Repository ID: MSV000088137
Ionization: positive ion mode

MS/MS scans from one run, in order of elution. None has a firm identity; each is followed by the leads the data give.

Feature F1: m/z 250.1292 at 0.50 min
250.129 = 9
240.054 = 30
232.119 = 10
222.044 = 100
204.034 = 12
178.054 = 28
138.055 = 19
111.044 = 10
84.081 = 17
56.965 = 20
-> Neutral losses: H2O to 232.119. Ion formula probably C10H20NO6+. Much of the strong signal is not assigned to this ion.

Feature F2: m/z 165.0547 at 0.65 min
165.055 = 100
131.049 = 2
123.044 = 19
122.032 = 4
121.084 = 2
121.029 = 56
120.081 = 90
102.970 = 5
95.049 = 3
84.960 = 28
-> Reads as calcium adduct ion (CaC3H13N2O3+). (p = 0.57)

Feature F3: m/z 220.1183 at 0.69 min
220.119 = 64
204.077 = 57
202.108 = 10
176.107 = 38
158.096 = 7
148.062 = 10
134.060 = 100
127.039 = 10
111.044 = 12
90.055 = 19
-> Neutral losses: H2O to 202.108. Ion formula C9H18NO5+; adduct and structure open. This scan alone may not settle the call. (p = 0.94)

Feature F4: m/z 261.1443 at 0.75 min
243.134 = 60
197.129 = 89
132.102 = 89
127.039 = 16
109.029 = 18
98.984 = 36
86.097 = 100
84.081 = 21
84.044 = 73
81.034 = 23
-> Neutral losses: H2O to 243.134, CH2O2 + H2O to 197.129, C5H7NO3 to 132.102. [M+H]+ of C11H20N2O5; a weak lead is Glu-Leu, CC(C)CC(NC(=O)C(N)CCC(=O)O)C(=O)O or something close to it. Class: Carboxylic acids and derivatives. (p = 0.52).
Ranked candidates for C11H20N2O5 [M+H]+: 0.41 Glu-Leu, CC(C)CC(NC(=O)C(N)CCC(=O)O)C(=O)O; 0.59 something else

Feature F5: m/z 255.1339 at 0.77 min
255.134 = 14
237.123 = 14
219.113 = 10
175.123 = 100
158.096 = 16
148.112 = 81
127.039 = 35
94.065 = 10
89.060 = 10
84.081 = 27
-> Neutral losses: H2O to 237.123, 2 H2O to 219.113. Tentatively pyrraline, NC(CCCCn1c(C=O)ccc1CO)C(=O)O (C12H18N2O4, [M+H]+). Class: Carboxylic acids and derivatives. (p = 0.52).
Ranked candidates for C12H18N2O4 [M+H]+: 0.52 pyrraline, NC(CCCCn1c(C=O)ccc1CO)C(=O)O; 0.48 something else

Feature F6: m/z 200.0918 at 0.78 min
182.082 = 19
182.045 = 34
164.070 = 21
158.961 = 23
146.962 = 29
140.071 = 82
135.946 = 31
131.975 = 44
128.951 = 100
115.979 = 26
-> Neutral losses: H2O to 182.082, 2 H2O to 164.070, C2H4O2 to 140.071. Ion formula probably C9H14NO4+. This scan alone may not settle the call. Much of the strong signal is not assigned to this ion.

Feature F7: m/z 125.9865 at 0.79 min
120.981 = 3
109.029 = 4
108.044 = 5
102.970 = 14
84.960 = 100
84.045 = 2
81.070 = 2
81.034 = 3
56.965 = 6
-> Reads as calcium adduct ion (CaC3H4NO2+). (p = 0.65)

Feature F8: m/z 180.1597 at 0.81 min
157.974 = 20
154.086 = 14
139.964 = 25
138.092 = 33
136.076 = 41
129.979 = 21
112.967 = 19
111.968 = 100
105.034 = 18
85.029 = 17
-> Likely inorganic or metal-containing ion. This scan alone may not settle the call. (p = 0.78)
